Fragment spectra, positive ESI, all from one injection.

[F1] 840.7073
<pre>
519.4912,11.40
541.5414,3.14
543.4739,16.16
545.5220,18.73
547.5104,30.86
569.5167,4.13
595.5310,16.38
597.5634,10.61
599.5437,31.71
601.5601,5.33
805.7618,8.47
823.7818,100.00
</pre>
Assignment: Ion formula probably C53H94NO6+. RT = 26.0 min

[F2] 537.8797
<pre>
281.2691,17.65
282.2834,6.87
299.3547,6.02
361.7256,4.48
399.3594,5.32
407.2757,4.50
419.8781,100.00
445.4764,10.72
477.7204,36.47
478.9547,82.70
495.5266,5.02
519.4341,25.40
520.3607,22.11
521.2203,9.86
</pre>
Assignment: Likely inorganic or metal-containing ion. Estimated probability 0.80. RT = 26.1 min

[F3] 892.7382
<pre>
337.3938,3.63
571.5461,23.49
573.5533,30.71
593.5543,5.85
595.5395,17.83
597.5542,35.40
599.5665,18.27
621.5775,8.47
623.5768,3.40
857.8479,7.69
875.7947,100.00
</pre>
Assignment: Ion formula probably C57H98NO6+. Much of the strong signal is not assigned to this ion. RT = 26.2 min

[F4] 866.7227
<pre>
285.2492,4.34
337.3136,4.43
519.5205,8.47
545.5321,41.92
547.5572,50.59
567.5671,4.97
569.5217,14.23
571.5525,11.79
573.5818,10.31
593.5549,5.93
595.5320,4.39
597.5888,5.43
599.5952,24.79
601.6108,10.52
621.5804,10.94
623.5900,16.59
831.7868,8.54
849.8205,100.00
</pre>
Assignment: Ion formula probably C55H96NO6+. RT = 26.2 min

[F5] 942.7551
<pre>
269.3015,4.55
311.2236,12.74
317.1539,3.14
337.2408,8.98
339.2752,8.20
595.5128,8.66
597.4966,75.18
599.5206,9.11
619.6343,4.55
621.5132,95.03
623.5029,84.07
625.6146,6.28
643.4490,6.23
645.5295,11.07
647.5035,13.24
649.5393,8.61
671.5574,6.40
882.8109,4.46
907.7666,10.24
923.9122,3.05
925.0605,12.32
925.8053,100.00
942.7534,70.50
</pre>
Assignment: Ion formula probably C61H100NO6+. Likely class: Glycerolipids. Estimated probability 0.83. RT = 26.3 min.
Peaks:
- 942.7534: precursor
- 649.5393: C40H73O6+
- 647.5035: C43H67O4+
- 625.6146: C40H81O4+
- 623.5029: C41H67O4+
- 621.5132: C41H67NO3+•
- 599.5206: C43H67O+
- 311.2236: C21H29NO+•

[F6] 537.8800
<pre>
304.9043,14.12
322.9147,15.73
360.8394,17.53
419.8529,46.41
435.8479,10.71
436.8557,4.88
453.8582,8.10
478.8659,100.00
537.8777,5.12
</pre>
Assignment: Likely inorganic or metal-containing ion. Estimated probability 0.80. RT = 26.4 min

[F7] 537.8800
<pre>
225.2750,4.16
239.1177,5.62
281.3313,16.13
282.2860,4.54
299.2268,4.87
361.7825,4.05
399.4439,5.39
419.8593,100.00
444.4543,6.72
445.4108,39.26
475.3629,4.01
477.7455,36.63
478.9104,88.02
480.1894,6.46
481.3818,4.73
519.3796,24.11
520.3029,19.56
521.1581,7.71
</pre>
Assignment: Likely inorganic or metal-containing ion. A better scan would help confirm this. Estimated probability 0.78. RT = 26.4 min

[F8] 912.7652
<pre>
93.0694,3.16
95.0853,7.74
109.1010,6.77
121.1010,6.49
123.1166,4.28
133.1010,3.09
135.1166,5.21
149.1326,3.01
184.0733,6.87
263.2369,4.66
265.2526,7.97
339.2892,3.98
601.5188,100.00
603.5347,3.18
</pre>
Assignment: Ion formula probably C57H102NO7+. RT = 26.4 min.
Peaks:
- 601.5188: C39H69O4+
- 265.2526: C18H33O+
- 263.2369: C18H31O+
- 135.1166: C10H15+
- 123.1166: C9H15+
- 121.1010: C9H13+
- 109.1010: C8H13+
- 95.0853: C7H11+

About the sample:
Species: Homo sapiens
Instrument: LTQ Velos ETD
This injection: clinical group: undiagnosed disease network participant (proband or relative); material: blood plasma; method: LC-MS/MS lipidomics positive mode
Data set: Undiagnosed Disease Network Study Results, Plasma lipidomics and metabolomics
